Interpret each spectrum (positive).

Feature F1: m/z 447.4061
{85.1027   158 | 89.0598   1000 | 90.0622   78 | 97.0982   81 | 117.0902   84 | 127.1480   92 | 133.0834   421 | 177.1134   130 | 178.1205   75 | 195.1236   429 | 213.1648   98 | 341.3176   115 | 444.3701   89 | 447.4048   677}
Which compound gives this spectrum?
C26H55O5+; most likely C26H54O5 as [M+H]+. No structure assigned. RT 501 s.

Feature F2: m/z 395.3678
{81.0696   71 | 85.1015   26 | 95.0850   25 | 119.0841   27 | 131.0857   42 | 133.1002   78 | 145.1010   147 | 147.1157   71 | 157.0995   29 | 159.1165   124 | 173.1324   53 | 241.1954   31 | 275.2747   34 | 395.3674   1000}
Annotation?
Ion formula probably C29H47+. Class: Steroids and steroid derivatives. (p = 0.88). RT 493 s.
Assigned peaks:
  395.3674 C29H47+ (precursor)
  241.1954 C18H25+ (loss of C11H22)
  173.1324 C13H17+
  159.1165 C12H15+
  147.1157 C11H15+
  145.1010 C11H13+
  131.0857 C10H11+
  95.0850 C7H11+
  85.1015 C6H13+
  81.0696 C6H9+
Ranked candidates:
  Ikshusterol, CCC(CCC(C)C1CCC2C3C(O)C=C4CC(O)CCC4(C)C3CCC12C)C(C)C as [M+H-2H2O]+: 19%
  Stigmast-4-ene-3,6-diol, CCC(CCC(C)C1CCC2C3CC(O)C4=CC(O)CCC4(C)C3CCC12C)C(C)C as [M+H-2H2O]+: 4%
  CCC(CCC(C)C1CCC2C3C=CC4=CC=CCC4(C)C3CCC12C)C(C)C as [M+H]+: 4%
  none of these: 73%

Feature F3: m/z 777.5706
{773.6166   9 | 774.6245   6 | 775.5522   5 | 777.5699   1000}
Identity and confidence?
Ion formula probably C40H82NaO12+. This ion alone may not settle the call. RT 492 s.

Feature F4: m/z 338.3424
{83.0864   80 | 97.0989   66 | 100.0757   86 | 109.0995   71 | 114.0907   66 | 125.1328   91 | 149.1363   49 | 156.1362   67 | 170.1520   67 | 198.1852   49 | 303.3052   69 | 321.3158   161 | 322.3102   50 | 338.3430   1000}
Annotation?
Tentatively the lipid FA 22:1 amide (C22H43NO, [M+H]+). RT 494 s.

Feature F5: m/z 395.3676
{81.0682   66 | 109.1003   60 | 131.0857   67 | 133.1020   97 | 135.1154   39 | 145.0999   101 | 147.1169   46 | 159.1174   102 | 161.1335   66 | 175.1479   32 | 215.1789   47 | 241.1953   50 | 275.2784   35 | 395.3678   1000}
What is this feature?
Ion formula probably C29H47+. This scan alone may not settle the call. RT 491 s.

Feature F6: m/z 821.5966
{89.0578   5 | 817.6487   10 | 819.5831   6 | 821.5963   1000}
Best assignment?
Ion formula probably C42H86NaO13+. This ion alone may not settle the call. RT 492 s.

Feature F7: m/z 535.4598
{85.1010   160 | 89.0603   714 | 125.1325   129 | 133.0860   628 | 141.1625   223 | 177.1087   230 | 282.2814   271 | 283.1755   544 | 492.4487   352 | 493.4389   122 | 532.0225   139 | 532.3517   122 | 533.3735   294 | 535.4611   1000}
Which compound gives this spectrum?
Fragments with one fitting formula: 125.1325 C9H17+, 89.0603 C4H9O2+, 85.1010 C6H13+. No formula scored well. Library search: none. RT 498 s.

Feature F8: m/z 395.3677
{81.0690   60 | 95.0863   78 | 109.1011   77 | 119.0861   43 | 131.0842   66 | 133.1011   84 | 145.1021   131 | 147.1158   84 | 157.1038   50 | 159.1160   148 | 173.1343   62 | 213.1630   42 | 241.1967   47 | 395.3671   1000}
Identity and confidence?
Ion formula C29H47+; adduct and structure open. This scan alone may not settle the call. (p = 0.93). RT 492 s.
Assigned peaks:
  395.3671 C29H47+ (precursor)
  213.1630 C16H21+ (loss of C13H26)
  159.1160 C12H15+
  147.1158 C11H15+
  119.0861 C9H11+
  109.1011 C8H13+
  95.0863 C7H11+
  81.0690 C6H9+
